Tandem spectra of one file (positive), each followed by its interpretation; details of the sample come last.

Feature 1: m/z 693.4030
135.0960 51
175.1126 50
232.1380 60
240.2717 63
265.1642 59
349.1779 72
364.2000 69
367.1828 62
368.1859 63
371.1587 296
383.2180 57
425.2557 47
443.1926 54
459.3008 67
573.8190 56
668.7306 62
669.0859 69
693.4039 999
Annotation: Tentative composition C32H62NaO14+. This ion alone may not settle the call. Observed at 342 s.

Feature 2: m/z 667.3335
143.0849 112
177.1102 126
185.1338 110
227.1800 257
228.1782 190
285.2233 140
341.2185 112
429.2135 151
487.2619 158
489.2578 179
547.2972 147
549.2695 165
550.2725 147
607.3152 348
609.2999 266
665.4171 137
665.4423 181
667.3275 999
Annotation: Tentative composition C32H52NaO13+. A better scan would help confirm this. Observed at 344 s.

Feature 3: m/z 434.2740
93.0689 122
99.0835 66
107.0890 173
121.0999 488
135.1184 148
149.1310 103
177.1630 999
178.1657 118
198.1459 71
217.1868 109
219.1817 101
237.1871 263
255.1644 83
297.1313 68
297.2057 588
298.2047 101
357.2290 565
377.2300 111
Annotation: Composition C21H40NO8+; not identified further. A better scan would help confirm this. Observed at 344 s.

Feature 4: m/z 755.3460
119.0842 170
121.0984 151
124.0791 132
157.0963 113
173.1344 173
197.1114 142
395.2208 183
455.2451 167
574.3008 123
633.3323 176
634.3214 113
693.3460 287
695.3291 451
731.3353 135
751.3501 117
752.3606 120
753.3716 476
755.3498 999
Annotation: Tentative composition C35H56NaO16+. This ion alone may not settle the call. Observed at 344 s.

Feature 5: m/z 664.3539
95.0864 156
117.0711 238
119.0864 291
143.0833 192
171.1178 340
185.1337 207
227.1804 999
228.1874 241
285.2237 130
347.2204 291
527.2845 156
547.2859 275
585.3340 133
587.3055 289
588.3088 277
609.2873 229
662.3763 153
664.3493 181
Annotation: Tentative composition C31H54NO14+. This ion alone may not settle the call. Observed at 346 s.

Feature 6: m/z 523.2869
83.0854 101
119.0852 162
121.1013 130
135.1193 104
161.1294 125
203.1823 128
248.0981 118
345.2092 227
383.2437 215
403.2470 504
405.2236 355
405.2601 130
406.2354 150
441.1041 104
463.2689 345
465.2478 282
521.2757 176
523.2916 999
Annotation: By mass alone: 121.1013 C9H13+, 119.0852 C9H11+, 83.0854 C6H11+. No formula scored well. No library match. Observed at 348 s.

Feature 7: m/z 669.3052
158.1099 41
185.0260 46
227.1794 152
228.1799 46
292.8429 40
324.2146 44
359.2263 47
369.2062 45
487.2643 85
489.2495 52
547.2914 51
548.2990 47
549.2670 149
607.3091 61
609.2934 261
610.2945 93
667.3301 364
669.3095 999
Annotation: Tentative composition C31H50NaO14+. A better scan would help confirm this. Observed at 348 s.

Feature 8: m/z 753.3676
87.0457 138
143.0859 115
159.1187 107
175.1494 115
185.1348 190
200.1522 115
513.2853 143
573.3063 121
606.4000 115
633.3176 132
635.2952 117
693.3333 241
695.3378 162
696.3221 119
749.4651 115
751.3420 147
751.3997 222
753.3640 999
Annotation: Tentative composition C36H58NaO15+. A better scan would help confirm this. Observed at 349 s.

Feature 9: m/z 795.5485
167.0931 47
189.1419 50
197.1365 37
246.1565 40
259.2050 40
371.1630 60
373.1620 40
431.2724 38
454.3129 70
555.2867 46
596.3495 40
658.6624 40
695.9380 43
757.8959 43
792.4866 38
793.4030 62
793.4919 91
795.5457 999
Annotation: Tentative composition C39H80NaO14+. This ion alone may not settle the call. Observed at 349 s.

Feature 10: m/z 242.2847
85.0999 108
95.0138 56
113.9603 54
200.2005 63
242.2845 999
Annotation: Tentative composition C16H36N+. Observed at 349 s.

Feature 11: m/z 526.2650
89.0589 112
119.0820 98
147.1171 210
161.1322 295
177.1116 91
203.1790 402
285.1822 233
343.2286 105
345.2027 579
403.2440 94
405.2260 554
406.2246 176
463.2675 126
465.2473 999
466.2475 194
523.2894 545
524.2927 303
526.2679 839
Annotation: By mass alone: 161.1322 C12H17+, 147.1171 C11H15+, 89.0589 C4H9O2+. No formula scored well. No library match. Observed at 350 s.

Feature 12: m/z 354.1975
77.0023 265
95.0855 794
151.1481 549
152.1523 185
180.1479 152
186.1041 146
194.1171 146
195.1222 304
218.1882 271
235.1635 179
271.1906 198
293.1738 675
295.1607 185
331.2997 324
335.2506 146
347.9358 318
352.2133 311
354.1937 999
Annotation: Tentative composition C17H30NaO6+. The selected precursor is its M+1 isotope peak. Confidence 0.55. Observed at 350 s.

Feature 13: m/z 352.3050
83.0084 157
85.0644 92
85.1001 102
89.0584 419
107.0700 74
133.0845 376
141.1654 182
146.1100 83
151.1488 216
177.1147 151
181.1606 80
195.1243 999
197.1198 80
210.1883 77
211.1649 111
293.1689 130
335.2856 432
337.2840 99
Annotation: Tentative composition C18H42NO5+. A better scan would help confirm this. Observed at 352 s.

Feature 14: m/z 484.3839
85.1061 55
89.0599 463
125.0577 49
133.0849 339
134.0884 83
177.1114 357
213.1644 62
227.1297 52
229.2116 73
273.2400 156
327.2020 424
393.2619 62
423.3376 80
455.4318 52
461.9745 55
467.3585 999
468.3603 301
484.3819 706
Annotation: [M+NH4]+ of C24H50O8; a weak lead is CCCCCCCCCCOCCOCCOCCOCCOCCOCCOCCO or something close to it. Class: Organooxygen compounds. Confidence 0.56. Observed at 355 s.
Peak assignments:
- 484.3819 C24H54NO8+ (precursor)
- 467.3585 C24H51O8+ (NH3 lost)
- 327.2020 C14H31O8+
- 213.1644 C16H21+
- 177.1114 C8H17O4+
- 133.0849 C6H13O3+
- 89.0599 C4H9O2+
Structure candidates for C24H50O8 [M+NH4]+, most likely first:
- CCCCCCCCCCOCCOCCOCCOCCOCCOCCOCCO: 0.56
- CC(C)CCCCCCCOCCOCCOCCOCCOCCOCCOCCO: 0.06
- other: 0.38

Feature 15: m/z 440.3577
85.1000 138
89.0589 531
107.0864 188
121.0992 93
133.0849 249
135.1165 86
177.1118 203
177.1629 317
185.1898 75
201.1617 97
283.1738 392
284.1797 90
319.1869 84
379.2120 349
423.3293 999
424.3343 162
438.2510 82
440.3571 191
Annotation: [M+NH4]+ of C22H46O7; a weak lead is CCCCCCCCCCOCCOCCOCCOCCOCCOCCO or something close to it. Class: Organooxygen compounds. Confidence 0.58. Observed at 356 s.
Peak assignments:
- 440.3571 C22H50NO7+ (precursor)
- 423.3293 C22H47O7+ (NH3 lost)
- 283.1738 C12H27O7+
- 185.1898 C12H25O+
- 177.1629 C13H21+
- 177.1118 C8H17O4+
- 135.1165 C10H15+
- 133.0849 C6H13O3+
- 89.0589 C4H9O2+
Structure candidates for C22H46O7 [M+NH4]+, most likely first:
- CCCCCCCCCCOCCOCCOCCOCCOCCOCCO: 0.58
- CC(C)CCCCCCCOCCOCCOCCOCCOCCOCCO: 0.05
- CCCCCC(CCC)COCCOCCOCCOCCOCCOCCO: 0.03
- other: 0.34

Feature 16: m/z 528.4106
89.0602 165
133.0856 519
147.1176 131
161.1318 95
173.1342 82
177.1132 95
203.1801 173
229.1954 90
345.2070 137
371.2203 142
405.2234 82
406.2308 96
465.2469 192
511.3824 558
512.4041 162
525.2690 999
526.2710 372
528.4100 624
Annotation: C26H58NO9+; most likely C26H54O9 as [M+NH4]+. No structure assigned. Observed at 356 s.

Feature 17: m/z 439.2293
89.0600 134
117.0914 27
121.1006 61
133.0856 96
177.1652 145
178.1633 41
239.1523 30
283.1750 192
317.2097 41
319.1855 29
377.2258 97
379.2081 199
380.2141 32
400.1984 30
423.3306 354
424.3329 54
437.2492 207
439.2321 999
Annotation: C21H36NaO8+; most likely C21H36O8 as [M+Na]+. No structure assigned. Observed at 356 s.

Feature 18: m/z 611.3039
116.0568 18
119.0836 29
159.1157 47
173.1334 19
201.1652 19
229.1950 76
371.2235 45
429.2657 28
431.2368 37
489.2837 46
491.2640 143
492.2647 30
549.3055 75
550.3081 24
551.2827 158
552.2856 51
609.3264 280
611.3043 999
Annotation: Tentative composition C29H48NaO12+. A better scan would help confirm this. Confidence 0.82. Observed at 358 s.
Peak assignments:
- 611.3043 C29H48NaO12+ (precursor)
- 551.2827 C27H44NaO10+ (C2H4O2 lost)
- 549.3055 C28H46NaO9+ (CH2O3 lost)
- 491.2640 C27H39O8+
- 229.1950 C17H25+
- 159.1157 C12H15+

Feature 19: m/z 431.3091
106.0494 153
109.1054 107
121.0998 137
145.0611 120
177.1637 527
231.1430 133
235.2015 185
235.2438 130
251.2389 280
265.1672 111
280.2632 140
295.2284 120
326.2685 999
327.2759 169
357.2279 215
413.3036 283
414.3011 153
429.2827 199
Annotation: Tentative composition C22H43N2O6+. A better scan would help confirm this. Confidence 0.73. Observed at 358 s.
Peak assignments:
- 357.2279 C19H33O6+ (C3H10N2 lost)
- 326.2685 C19H36NO3+
- 295.2284 C21H29N+•
- 280.2632 C18H34NO+
- 235.2015 C11H27N2O3+
- 177.1637 C13H21+
- 145.0611 C5H9N2O3+
- 106.0494 C3H8NO3+

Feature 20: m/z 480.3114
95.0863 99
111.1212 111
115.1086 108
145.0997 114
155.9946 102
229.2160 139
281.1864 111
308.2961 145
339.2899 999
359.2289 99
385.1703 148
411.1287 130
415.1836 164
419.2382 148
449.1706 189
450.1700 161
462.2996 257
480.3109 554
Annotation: Composition C23H47NO7P+; not identified further. A better scan would help confirm this. Observed at 359 s.

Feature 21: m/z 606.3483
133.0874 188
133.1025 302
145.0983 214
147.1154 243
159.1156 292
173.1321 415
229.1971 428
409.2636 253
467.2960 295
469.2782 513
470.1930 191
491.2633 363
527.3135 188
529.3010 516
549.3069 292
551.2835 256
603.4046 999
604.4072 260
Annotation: Tentative composition C29H52NO12+. A better scan would help confirm this. Observed at 359 s.

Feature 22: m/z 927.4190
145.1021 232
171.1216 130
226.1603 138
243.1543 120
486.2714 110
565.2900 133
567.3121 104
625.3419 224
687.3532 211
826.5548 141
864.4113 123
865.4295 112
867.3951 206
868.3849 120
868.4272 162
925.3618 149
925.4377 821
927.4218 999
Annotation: Tentative composition C43H68NaO20+. A better scan would help confirm this. Observed at 360 s.

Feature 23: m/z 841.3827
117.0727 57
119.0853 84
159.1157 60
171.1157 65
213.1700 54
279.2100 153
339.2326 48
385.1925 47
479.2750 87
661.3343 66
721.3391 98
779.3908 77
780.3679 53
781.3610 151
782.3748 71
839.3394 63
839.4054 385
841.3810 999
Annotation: Tentative composition C39H62NaO18+. This ion alone may not settle the call. Confidence 0.75. Observed at 361 s.
Peak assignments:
- 841.3810 C39H62NaO18+ (precursor)
- 782.3748 C39H58O16+•
- 781.3610 C37H58NaO16+ (C2H4O2 lost)
- 479.2750 C28H40NaO5+
- 339.2326 C23H31O2+
- 279.2100 C21H27+
- 171.1157 C13H15+
- 159.1157 C12H15+
- 119.0853 C9H11+

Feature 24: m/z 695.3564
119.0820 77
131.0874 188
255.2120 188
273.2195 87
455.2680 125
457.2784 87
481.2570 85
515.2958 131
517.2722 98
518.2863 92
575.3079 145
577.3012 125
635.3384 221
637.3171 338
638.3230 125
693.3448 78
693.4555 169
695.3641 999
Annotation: Tentative composition C34H56NaO13+. A better scan would help confirm this. Confidence 0.63. Observed at 361 s.
Peak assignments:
- 695.3641 C34H56NaO13+ (precursor)
- 635.3384 C32H52NaO11+ (C2H4O2 lost)
- 577.3012 C31H45O10+
- 575.3079 C28H47O12+
- 518.2863 C27H43NaO8+•
- 515.2958 C28H44NaO7+

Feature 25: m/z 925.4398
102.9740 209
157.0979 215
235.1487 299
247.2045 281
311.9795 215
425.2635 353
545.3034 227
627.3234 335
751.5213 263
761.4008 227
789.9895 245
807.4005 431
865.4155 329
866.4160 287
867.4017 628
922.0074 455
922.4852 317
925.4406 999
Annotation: Tentative composition C44H70NaO19+. Observed at 362 s.

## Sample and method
Sample origin: Homo sapiens
MS platform: maXis impact HD
Study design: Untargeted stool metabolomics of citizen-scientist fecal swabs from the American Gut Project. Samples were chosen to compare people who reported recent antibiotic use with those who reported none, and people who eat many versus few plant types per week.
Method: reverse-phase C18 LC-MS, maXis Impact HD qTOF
Extract: 90% ethanol-water
Material: stool (fecal swab)
Title: American Gut Phase 1 - Metabolomics
